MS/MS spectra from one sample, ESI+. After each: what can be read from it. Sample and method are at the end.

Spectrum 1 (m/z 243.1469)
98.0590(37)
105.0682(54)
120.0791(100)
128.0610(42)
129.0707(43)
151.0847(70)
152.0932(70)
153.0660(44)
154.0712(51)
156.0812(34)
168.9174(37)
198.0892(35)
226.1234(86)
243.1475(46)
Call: Ion formula probably C15H19N2O+. (p = 0.84). It comes off at 9.5 min.
Assigned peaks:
- m/z 98.0590 C5H8NO+
- m/z 105.0682 C8H9+
- m/z 120.0791 C8H10N+
- m/z 151.0847 C8H11N2O+ loss of C7H8
- m/z 156.0812 C11H10N+ loss of C4H9NO
- m/z 198.0892 C13H12NO+ loss of C2H7N
- m/z 226.1234 C15H16NO+ loss of NH3
- m/z 243.1475 C15H19N2O+ (precursor)

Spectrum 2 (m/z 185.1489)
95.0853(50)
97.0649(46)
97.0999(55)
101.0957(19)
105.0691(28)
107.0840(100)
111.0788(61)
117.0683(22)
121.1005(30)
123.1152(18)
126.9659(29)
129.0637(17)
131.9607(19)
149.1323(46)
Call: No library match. No formula scored well. It comes off at 9.6 min.

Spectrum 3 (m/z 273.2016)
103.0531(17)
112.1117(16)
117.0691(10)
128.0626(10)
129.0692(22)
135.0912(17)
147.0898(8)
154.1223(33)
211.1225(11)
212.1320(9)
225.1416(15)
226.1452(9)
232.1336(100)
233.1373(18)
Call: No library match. No formula scored well. By mass alone: 112.1117 C7H14N+. It comes off at 9.3 min.

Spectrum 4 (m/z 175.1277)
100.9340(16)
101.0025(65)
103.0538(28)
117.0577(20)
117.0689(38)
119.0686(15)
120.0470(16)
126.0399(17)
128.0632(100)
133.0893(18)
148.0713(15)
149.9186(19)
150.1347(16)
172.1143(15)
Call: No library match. No formula scored well. It comes off at 8.8 min.

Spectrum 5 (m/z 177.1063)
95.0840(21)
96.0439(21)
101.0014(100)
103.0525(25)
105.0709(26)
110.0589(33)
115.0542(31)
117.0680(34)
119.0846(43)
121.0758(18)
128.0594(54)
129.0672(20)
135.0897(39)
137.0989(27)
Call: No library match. No formula scored well. It comes off at 8.6 min.

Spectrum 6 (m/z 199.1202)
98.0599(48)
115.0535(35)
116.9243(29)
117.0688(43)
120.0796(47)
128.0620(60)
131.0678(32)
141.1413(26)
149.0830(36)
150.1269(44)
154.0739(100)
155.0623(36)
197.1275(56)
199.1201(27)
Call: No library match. No formula scored well. It comes off at 8.9 min.

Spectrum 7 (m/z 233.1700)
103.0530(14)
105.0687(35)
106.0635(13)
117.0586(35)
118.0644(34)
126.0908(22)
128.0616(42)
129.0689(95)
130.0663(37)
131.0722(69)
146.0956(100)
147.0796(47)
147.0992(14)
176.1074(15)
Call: Likely formula C15H21NO ([M+H]+, ion C15H22NO+). What was isolated is the M+1 isotope of that ion. (p = 0.71). It comes off at 9.2 min.

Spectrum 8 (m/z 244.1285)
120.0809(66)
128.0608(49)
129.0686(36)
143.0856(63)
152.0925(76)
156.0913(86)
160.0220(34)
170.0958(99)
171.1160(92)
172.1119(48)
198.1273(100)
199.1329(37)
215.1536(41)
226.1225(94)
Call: Ion formula probably C15H18NO2+. A better scan would help confirm this. (p = 0.58). It comes off at 8.5 min.
Assigned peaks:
- m/z 120.0809 C8H10N+
- m/z 143.0856 C11H11+
- m/z 170.0958 C12H12N+ loss of C3H6O2
- m/z 171.1160 C13H15+ loss of C2H3NO2
- m/z 172.1119 C12H14N+ loss of C3H4O2
- m/z 198.1273 C14H16N+ loss of CH2O2
- m/z 226.1225 C15H16NO+ loss of H2O

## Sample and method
Sample origin: Photorhabdus or Xenorhabdus
Instrument: impact
Preparation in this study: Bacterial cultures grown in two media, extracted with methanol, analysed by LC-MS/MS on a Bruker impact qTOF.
Material: bacterial culture extract
Method: Bruker impact qTOF LC-MS/MS
Extract: methanol
Data set: PhotoXeno Thai screen
Accession: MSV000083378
